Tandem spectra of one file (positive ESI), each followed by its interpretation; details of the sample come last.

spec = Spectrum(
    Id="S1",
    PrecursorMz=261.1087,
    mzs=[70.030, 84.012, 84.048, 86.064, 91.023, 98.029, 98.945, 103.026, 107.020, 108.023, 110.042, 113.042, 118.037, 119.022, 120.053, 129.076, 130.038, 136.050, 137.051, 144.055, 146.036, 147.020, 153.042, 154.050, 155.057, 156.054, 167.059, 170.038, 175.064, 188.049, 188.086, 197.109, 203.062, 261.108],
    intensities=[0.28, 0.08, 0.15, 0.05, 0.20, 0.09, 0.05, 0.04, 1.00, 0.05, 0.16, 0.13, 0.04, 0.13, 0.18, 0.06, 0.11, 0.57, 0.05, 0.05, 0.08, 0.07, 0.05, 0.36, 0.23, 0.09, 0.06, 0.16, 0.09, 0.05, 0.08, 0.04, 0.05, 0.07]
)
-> Small ions: 154.050 C7H8NO3+, 144.055 C8H6N3+, 136.050 C6H6N3O+. Observed at 63 s.

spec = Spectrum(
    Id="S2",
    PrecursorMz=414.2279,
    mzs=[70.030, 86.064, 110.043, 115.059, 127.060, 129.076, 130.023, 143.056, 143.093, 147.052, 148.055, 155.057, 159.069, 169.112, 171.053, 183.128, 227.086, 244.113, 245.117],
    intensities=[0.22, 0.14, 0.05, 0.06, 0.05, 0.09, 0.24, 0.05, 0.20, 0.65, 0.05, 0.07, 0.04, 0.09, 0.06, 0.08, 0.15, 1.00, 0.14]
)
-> Reads as magnesium adduct ion (MgC18H36N3O4S+). Observed at 62 s.

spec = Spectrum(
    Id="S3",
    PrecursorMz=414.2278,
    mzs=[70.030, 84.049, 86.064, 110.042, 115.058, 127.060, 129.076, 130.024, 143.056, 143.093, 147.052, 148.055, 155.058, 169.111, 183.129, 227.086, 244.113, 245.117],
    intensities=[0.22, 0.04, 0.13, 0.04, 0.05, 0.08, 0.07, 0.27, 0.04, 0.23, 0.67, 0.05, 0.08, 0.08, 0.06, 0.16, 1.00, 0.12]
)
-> Reads as magnesium adduct ion (MgC18H36N3O4S+). Observed at 63 s.

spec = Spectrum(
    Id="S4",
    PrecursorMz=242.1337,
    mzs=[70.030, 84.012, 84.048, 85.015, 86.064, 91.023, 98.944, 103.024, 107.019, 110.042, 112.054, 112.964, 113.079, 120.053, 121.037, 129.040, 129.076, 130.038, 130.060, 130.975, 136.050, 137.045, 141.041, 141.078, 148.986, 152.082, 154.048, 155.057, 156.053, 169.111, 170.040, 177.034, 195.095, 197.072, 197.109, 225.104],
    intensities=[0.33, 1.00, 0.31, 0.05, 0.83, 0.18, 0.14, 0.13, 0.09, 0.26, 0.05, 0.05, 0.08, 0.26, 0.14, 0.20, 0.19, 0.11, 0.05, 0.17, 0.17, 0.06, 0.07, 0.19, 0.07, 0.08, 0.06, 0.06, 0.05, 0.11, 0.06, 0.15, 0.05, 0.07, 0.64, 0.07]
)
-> Small ions: 152.082 C7H10N3O+, 137.045 C5H5N4O+. Observed at 62 s.

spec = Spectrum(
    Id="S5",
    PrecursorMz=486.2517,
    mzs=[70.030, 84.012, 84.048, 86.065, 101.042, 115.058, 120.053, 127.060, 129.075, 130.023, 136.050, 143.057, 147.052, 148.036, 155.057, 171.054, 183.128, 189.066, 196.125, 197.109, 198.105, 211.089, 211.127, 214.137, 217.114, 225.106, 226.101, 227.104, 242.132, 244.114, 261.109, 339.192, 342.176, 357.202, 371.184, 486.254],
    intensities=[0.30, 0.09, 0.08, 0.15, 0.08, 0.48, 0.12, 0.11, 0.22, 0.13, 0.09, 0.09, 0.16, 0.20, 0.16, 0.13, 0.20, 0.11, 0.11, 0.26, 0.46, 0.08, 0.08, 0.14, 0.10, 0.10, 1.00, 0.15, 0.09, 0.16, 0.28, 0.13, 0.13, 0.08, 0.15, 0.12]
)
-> Small ions: 136.050 C6H6N3O+. Observed at 64 s.

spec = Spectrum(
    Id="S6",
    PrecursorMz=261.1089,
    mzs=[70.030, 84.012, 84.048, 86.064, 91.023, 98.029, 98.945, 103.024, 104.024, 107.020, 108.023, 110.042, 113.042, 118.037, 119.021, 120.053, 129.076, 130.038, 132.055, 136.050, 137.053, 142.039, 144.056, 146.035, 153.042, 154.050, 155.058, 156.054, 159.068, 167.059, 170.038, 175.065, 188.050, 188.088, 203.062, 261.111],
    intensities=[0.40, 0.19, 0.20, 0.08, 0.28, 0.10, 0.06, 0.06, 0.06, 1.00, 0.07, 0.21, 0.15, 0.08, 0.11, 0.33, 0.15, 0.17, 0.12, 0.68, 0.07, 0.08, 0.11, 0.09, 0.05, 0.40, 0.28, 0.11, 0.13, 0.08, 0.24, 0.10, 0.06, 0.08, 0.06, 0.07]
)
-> Small ions: 154.050 C7H8NO3+, 144.056 C8H6N3+. Observed at 61 s.

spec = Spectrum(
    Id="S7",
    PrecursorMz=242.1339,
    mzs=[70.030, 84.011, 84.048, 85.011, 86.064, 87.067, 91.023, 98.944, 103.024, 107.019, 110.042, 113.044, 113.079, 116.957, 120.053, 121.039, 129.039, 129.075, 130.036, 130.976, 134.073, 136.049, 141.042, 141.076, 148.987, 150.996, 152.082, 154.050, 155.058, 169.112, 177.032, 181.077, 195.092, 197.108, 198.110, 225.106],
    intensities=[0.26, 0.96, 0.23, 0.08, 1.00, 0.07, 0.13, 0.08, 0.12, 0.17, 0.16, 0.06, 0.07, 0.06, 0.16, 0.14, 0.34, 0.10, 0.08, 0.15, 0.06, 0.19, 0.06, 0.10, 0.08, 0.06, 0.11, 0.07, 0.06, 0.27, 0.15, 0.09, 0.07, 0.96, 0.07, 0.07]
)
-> Small ions: 152.082 C7H10N3O+. Observed at 66 s.

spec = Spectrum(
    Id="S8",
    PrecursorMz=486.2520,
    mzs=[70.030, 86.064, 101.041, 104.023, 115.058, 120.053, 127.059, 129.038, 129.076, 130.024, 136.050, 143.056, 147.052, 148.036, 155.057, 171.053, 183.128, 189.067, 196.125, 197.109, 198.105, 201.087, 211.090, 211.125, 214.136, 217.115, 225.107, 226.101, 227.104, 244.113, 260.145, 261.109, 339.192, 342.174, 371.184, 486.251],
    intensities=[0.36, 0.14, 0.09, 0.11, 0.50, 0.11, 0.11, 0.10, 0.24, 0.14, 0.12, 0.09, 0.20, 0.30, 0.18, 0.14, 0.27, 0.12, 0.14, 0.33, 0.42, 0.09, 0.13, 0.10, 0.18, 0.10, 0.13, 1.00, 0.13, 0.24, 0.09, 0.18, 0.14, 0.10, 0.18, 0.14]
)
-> Not annotated. Observed at 62 s.

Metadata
Source: Propionibacterium sp.
Instrument: impact HD
Preparation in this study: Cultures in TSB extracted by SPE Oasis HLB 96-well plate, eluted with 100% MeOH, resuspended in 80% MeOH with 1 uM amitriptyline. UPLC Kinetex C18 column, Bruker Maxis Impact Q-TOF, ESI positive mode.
Setting: human skin isolate
Material: culture extract of skin isolate
Extract: SPE HLB, 100% MeOH elution
Medium: TSB
Data set: Human Skin Microbiome Isolates
Keywords: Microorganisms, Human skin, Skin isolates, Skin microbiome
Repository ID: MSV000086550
